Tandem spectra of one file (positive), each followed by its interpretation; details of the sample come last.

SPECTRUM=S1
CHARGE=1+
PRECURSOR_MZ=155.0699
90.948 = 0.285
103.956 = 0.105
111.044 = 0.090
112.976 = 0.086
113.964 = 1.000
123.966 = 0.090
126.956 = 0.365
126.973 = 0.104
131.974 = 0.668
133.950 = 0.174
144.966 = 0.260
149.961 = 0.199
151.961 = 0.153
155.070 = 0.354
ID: Composition C8H11O3+; not identified further. Possibly formed in the source. Some main peaks are unassigned, so the spectrum may be mixed. RT = 15 s

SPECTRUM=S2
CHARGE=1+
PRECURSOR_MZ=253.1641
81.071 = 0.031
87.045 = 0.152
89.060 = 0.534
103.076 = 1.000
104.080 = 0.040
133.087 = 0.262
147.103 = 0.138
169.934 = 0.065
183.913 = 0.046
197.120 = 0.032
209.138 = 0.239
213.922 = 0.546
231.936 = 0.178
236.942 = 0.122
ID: Tentatively 2,5,8,11,14-Pentaoxahexadecan-16-ol, COCCOCCOCCOCCOCCO or a related isomer (C11H24O6, [M+H]+). RT = 15 s.
Ranked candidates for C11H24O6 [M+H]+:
2,5,8,11,14-Pentaoxahexadecan-16-ol, COCCOCCOCCOCCOCCO (0.39)
something else (0.61)
Peaks:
209.138 C9H21O5+ (loss of C2H4O)
147.103 C7H15O3+
103.076 C5H11O2+
89.060 C4H9O2+
87.045 C4H7O2+

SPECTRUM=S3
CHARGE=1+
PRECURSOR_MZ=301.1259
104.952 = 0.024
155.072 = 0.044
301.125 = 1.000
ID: Ion formula probably C12H22NaO7+. A better scan would help confirm this. RT = 16 s

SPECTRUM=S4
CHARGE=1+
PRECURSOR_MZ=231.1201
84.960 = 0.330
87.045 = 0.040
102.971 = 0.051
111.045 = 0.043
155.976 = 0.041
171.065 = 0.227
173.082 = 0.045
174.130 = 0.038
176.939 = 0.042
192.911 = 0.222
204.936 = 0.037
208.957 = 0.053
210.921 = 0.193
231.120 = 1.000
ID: Ion formula probably C9H20NaO5+. A better scan would help confirm this. RT = 16 s

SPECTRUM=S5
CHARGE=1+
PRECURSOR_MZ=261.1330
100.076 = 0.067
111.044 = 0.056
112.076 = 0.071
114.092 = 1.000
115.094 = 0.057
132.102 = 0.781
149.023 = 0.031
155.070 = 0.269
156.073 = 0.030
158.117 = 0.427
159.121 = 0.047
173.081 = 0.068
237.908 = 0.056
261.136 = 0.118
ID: Ion formula probably C12H21O6+. A better scan would help confirm this. Some main peaks are unassigned, so the spectrum may be mixed. RT = 17 s

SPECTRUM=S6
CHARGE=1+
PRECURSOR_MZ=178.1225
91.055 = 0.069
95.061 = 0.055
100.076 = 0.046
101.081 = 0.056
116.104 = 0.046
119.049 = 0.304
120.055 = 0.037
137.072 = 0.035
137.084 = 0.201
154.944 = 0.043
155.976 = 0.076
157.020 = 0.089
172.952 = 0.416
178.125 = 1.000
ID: Composition C11H16NO+; not identified further. A better scan would help confirm this. RT = 18 s

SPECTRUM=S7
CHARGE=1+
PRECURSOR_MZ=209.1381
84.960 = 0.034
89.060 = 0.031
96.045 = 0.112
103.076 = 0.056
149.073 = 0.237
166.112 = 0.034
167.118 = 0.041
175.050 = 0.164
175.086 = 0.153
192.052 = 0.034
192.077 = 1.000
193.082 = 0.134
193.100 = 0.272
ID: Ion formula probably C9H21O5+. A better scan would help confirm this. Some main peaks are unassigned, so the spectrum may be mixed. RT = 19 s

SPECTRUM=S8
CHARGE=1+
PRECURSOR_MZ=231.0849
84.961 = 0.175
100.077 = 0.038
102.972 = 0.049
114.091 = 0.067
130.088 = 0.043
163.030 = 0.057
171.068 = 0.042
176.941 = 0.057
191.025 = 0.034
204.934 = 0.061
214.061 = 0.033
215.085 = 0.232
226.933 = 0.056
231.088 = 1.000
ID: Fragments with one fitting formula: 100.077 C5H10NO+. No confident formula. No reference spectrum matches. RT = 20 s

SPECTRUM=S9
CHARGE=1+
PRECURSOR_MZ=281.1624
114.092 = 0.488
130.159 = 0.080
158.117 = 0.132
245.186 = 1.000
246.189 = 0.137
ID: Neutral losses: HCl to 245.186. Fragments with one fitting formula: 130.159 C8H20N+. No confident formula. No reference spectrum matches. RT = 20 s

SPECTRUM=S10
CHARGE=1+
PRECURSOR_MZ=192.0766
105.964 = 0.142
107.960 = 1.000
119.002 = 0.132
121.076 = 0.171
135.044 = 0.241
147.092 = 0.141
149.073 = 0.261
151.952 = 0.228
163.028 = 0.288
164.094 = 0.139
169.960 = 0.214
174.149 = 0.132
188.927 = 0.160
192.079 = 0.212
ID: Composition C9H10N3O2+; not identified further. A better scan would help confirm this. Some main peaks are unassigned, so the spectrum may be mixed. RT = 21 s

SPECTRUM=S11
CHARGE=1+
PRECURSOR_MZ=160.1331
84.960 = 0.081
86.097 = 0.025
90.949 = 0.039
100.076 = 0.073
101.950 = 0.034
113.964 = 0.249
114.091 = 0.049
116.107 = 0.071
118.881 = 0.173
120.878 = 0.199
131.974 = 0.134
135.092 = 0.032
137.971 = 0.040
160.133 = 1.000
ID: Composition C8H18NO2+; not identified further. RT = 21 s

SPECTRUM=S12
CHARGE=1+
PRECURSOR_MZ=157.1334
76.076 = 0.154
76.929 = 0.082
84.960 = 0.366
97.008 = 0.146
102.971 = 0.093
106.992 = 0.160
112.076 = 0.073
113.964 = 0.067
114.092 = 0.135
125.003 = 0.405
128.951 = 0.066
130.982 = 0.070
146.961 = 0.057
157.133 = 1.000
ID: Ion formula probably C8H17N2O+. RT = 22 s

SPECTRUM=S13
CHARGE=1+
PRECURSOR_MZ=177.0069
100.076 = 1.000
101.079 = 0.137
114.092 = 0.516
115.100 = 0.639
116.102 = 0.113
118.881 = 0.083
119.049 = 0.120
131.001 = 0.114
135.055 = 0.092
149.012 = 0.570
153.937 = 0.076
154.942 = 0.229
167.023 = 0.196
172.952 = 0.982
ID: Neutral losses: CO to 149.012, CH2O2 to 131.001. No confident formula. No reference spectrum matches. RT = 22 s

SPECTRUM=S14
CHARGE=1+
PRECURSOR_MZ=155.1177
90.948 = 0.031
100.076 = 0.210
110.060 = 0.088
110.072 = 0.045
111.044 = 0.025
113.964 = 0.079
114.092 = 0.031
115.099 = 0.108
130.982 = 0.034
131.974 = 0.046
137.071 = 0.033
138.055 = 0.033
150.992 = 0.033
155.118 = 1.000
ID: Likely formula C8H14N2O ([M+H]+, ion C8H15N2O+). RT = 22 s.
Peaks:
155.118 C8H15N2O+ precursor
114.092 C6H12NO+ (loss of C2H3N)
110.060 C6H8NO+ (loss of C2H7N)
100.076 C5H10NO+ (loss of C3H5N)

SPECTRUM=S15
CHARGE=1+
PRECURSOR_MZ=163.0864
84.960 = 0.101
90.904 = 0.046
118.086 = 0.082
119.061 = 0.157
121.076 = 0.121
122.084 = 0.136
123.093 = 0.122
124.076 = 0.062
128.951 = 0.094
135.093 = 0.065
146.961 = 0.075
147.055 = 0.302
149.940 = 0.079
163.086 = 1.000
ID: Likely formula C9H10N2O ([M+H]+, ion C9H11N2O+). RT = 22 s.
Peaks:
163.086 C9H11N2O+ precursor
147.055 C8H7N2O+ (loss of CH4)
135.093 C8H11N2+ (loss of CO)
124.076 C7H10NO+ (loss of C2HN)
122.084 C7H10N2+•
121.076 C7H9N2+ (loss of C2H2O)
119.061 C7H7N2+ (loss of C2H4O)

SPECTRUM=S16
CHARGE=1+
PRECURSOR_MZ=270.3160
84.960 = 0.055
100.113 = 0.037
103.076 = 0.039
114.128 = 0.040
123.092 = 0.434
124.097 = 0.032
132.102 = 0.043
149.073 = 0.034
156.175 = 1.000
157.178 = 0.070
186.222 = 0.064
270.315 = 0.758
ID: Ion formula probably C18H40N+. RT = 23 s.
Ranked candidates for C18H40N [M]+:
dihexyl(dipropyl)azanium, CCCCCC[N+](CCC)(CCC)CCCCCC (0.27)
something else (0.73)
Peaks:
270.315 C18H40N+ precursor
186.222 C12H28N+ (loss of C6H12)
156.175 C10H22N+

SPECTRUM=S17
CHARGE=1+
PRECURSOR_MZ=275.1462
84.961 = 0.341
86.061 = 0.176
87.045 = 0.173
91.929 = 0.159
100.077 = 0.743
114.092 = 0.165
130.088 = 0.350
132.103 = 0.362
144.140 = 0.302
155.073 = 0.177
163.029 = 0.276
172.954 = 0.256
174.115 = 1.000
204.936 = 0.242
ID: No confident formula. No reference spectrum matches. RT = 23 s

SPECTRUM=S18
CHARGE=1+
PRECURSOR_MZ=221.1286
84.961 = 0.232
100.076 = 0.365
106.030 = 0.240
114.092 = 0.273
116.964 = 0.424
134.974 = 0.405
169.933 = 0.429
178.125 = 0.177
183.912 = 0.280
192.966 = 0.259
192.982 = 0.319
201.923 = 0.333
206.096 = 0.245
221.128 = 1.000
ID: No confident formula. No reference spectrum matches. RT = 23 s

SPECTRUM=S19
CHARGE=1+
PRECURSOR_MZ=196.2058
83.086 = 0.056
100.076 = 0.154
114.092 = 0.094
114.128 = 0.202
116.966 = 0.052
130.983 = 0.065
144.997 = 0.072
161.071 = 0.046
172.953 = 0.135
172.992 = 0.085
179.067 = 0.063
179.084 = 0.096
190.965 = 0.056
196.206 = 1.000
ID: Composition C13H26N+; not identified further. A better scan would help confirm this. RT = 24 s

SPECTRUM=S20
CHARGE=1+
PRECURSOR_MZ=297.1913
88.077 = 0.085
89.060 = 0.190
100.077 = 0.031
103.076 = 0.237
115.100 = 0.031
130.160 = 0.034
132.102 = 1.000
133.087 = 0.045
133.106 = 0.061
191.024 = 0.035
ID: Ion formula probably C13H29O7+. Some main peaks are unassigned, so the spectrum may be mixed. RT = 25 s

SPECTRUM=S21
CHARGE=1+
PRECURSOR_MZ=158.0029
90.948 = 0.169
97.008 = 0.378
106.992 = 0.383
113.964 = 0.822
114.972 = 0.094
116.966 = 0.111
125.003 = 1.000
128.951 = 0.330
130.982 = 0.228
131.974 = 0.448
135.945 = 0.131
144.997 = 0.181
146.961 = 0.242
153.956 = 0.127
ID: Reads as inorganic or metal-containing ion. RT = 26 s

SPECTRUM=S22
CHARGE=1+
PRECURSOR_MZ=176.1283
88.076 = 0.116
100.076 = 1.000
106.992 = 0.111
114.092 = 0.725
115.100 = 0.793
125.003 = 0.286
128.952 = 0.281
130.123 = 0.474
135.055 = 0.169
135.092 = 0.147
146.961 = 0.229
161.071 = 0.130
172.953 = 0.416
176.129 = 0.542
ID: Likely formula C8H17NO3 ([M+H]+, ion C8H18NO3+). RT = 27 s.
Peaks:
176.129 C8H18NO3+ precursor
130.123 C7H16NO+ (loss of CH2O2)
114.092 C6H12NO+ (loss of C2H6O2)
100.076 C5H10NO+ (loss of C3H8O2)
88.076 C4H10NO+ (loss of C4H8O2)

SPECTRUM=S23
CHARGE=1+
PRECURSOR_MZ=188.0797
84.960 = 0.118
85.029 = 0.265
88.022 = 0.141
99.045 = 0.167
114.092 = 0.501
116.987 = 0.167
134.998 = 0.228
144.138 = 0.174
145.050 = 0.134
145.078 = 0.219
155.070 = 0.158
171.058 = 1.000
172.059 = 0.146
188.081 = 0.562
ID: Composition C8H11N3NaO+; not identified further. Another ion of the same compound would help confirm this. Some main peaks are unassigned, so the spectrum may be mixed. RT = 27 s

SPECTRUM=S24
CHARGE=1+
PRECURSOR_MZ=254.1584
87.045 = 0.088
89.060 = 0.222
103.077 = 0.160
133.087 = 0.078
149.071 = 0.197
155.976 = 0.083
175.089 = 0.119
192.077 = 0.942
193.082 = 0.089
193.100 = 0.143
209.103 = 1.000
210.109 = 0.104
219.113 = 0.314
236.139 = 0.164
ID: Fragments with one fitting formula: 89.060 C4H9O2+. No confident formula. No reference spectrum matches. RT = 27 s

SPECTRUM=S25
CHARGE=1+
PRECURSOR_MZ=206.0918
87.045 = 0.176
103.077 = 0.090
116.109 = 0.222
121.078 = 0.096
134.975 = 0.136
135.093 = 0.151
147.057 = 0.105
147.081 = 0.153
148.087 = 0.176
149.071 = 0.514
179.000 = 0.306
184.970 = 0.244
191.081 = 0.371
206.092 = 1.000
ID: Likely formula C10H11N3O2 ([M+H]+, ion C10H12N3O2+). RT = 27 s

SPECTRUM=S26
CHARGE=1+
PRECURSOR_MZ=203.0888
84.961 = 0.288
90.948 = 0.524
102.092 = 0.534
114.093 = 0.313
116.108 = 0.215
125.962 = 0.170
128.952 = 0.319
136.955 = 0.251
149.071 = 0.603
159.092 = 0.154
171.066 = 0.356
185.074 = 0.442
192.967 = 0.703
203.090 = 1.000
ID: No confident formula. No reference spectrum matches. RT = 27 s

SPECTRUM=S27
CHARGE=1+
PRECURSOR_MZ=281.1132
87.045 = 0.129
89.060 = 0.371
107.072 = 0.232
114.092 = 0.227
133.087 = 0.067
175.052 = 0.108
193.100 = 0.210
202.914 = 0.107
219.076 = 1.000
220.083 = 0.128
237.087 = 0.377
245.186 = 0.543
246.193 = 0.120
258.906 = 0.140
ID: Ion formula probably C13H17N2O5+. A better scan would help confirm this. RT = 28 s.
Ranked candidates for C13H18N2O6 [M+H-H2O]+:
Cc1ccc(NC(=O)OCCO)cc1NC(=O)OCCO (0.16)
something else (0.84)
Peaks:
237.087 C11H13N2O4+ (loss of C2H4O)
219.076 C11H11N2O3+ (loss of C2H6O2)
175.052 C9H7N2O2+
114.092 C6H12NO+
107.072 C4H11O3+
89.060 C4H9O2+
87.045 C4H7O2+

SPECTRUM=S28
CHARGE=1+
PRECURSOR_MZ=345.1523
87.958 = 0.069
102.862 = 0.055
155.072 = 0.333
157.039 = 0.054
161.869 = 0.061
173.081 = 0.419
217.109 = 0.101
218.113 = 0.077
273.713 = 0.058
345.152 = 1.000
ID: Composition C14H26NaO8+; not identified further. Another ion of the same compound would help confirm this. RT = 28 s

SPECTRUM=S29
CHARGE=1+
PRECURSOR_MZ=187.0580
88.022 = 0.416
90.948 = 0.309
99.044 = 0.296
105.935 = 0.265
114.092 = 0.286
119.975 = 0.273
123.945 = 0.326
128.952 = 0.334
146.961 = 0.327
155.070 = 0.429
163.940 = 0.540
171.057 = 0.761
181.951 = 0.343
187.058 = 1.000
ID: Ion formula probably C6H12NaO5+. A better scan would help confirm this. Some main peaks are unassigned, so the spectrum may be mixed. RT = 29 s

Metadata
Source: Homo sapiens
MS platform: Q Exactive
Preparation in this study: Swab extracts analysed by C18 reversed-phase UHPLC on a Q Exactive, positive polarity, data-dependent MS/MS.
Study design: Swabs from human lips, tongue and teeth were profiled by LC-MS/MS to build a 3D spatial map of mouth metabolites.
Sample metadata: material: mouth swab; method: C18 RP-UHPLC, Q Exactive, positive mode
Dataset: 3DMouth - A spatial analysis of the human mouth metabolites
Keywords: Human, Swab, Mouth, Teeth
